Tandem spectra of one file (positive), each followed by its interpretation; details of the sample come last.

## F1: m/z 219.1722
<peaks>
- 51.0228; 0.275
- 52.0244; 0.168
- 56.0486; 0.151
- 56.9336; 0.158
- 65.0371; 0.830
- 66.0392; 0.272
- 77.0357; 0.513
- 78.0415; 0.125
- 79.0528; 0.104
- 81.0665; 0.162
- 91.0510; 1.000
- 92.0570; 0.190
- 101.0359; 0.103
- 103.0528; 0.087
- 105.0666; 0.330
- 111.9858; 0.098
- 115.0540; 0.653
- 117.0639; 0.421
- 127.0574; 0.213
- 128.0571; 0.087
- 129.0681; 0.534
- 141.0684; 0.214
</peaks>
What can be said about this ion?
Ion formula C15H23O+; adduct and structure open. A better scan would help confirm this. Some main peaks are unassigned, so the spectrum may be mixed. RT = 111 s

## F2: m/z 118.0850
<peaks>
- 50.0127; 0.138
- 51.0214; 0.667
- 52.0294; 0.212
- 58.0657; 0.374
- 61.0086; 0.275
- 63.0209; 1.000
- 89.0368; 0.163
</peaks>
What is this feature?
Ion formula C5H12NO2+; adduct and structure open. A better scan would help confirm this. RT = 90 s

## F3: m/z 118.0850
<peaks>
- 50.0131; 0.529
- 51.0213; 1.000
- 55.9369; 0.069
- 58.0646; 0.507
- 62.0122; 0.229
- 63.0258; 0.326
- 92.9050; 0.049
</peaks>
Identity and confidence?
Ion formula C5H12NO2+; adduct and structure open. A better scan would help confirm this. RT = 103 s.
Fragment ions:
  58.0646 = C3H8N+
  51.0213 = C4H3+

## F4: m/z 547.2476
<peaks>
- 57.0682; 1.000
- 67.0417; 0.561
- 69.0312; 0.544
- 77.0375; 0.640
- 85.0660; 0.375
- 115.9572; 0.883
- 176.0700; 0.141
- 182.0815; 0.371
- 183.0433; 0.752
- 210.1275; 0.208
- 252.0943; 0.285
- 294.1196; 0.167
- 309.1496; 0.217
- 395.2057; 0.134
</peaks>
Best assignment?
Low-mass fragments fit 85.0660 C5H9O+, 57.0682 C4H9+. RT = 112 s

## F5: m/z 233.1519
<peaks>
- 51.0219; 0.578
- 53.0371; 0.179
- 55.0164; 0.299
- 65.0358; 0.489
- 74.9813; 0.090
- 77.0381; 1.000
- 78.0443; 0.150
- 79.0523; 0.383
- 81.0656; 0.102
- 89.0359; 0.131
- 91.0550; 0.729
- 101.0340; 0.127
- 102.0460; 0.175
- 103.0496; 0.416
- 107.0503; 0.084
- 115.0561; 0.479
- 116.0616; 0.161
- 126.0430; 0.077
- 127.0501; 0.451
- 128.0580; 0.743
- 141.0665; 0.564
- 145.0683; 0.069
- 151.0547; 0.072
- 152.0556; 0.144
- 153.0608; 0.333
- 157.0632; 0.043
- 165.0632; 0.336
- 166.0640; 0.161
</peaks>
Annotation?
Ion formula probably C15H21O2+. A better scan would help confirm this. Some main peaks are unassigned, so the spectrum may be mixed. RT = 113 s

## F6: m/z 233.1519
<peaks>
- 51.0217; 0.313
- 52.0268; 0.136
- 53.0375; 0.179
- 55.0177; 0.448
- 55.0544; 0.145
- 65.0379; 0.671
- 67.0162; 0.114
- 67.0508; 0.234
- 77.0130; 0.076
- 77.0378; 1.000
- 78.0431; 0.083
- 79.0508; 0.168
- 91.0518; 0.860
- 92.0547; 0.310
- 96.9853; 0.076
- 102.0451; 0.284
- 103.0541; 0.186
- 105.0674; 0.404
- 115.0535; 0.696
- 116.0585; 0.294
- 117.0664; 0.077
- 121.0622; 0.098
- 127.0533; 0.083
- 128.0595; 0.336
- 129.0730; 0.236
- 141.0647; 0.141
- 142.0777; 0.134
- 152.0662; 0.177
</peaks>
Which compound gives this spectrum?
Ion C15H21O2+, likely [M+H]+ of C15H20O2; structure open. A better scan would help confirm this. RT = 112 s.
Fragment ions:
  127.0533 = C10H7+
  115.0535 = C9H7+
  103.0541 = C8H7+
  77.0378 = C6H5+
  67.0162 = C4H3O+
  65.0379 = C5H5+
  55.0544 = C4H7+
  55.0177 = C3H3O+
  53.0375 = C4H5+
  51.0217 = C4H3+

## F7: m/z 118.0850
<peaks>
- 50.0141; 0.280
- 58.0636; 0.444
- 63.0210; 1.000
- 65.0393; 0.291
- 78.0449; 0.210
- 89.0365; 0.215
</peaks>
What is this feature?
Ion formula C5H12NO2+; adduct and structure open. A better scan would help confirm this. Some main peaks are unassigned, so the spectrum may be mixed. RT = 100 s

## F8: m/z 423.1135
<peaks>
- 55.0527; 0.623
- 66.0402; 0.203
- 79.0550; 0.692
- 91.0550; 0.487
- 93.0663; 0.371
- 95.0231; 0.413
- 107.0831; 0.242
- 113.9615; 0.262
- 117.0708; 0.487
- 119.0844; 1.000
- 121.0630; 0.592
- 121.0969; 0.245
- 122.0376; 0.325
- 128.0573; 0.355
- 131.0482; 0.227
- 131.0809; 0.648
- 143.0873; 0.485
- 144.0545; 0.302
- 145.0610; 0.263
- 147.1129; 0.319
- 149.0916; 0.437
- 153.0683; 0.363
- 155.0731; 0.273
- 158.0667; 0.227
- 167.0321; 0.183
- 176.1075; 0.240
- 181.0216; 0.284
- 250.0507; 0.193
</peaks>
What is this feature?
Low-mass fragments fit 79.0550 C6H7+, 55.0527 C4H7+. Tentative formulas, best first: C18H23N4O4S2+ (96% of fragment height). RT = 107 s

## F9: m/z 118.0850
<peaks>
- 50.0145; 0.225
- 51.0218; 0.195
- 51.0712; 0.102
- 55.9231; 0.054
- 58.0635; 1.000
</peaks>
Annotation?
Ion formula probably C5H12NO2+. RT = 100 s.
Fragment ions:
  58.0635 = C3H8N+
  51.0218 = C4H3+

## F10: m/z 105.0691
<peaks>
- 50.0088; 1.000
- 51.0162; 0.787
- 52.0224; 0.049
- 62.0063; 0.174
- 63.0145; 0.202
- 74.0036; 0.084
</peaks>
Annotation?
Ion formula C8H9+; adduct and structure open. Some main peaks are unassigned, so the spectrum may be mixed. RT = 115 s

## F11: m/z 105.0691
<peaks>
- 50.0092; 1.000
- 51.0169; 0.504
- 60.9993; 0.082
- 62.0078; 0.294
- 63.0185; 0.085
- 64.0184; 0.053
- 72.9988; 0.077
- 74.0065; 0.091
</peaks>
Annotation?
Ion formula C8H9+; adduct and structure open. Some main peaks are unassigned, so the spectrum may be mixed. RT = 115 s

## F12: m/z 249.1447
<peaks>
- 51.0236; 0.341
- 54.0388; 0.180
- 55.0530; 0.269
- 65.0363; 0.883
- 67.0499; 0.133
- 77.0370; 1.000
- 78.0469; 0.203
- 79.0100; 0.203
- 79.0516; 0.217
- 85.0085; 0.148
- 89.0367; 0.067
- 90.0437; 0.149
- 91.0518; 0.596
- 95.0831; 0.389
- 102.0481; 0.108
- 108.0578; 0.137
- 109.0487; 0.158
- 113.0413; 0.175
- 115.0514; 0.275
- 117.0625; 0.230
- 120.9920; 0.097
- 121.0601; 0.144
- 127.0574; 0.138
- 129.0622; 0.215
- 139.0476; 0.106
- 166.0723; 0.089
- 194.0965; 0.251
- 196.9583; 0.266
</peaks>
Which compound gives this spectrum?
Low-mass fragments fit 55.0530 C4H7+, 51.0236 C4H3+. RT = 105 s

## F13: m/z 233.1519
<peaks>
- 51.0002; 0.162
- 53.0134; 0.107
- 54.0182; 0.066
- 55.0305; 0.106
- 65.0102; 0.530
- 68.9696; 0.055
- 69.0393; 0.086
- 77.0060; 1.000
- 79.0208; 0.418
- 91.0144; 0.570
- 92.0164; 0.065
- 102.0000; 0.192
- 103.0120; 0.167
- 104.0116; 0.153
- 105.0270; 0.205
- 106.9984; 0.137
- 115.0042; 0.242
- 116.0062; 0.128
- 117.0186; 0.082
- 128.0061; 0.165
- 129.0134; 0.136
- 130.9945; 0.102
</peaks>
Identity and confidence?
Ion formula C15H21O2+; adduct and structure open. A better scan would help confirm this. Some main peaks are unassigned, so the spectrum may be mixed. RT = 110 s

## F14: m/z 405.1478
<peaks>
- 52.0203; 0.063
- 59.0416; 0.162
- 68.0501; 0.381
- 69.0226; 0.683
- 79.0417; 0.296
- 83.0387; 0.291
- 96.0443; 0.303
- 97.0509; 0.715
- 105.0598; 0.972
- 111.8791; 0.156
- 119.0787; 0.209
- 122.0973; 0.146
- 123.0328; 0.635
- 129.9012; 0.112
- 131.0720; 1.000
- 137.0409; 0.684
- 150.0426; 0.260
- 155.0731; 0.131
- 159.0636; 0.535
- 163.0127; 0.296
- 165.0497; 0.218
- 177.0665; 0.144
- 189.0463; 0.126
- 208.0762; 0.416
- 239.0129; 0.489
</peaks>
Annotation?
Low-mass fragments fit 122.0973 C8H12N+, 68.0501 C4H6N+. RT = 88 s

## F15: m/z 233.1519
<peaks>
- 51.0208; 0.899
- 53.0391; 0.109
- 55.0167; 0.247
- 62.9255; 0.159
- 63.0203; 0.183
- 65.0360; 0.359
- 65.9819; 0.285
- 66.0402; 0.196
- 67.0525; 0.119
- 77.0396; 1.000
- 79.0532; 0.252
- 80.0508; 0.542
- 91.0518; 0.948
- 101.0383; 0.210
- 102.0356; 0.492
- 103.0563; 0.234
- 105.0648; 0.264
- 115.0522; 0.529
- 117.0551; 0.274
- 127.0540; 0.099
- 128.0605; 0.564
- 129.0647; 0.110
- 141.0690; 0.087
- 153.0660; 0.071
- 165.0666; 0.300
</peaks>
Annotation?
Ion formula C15H21O2+; adduct and structure open. A better scan would help confirm this. Some main peaks are unassigned, so the spectrum may be mixed. RT = 111 s

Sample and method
Organism: Antarctic bacteria
MS platform: Agilent QTOF
Medium: ES
Project: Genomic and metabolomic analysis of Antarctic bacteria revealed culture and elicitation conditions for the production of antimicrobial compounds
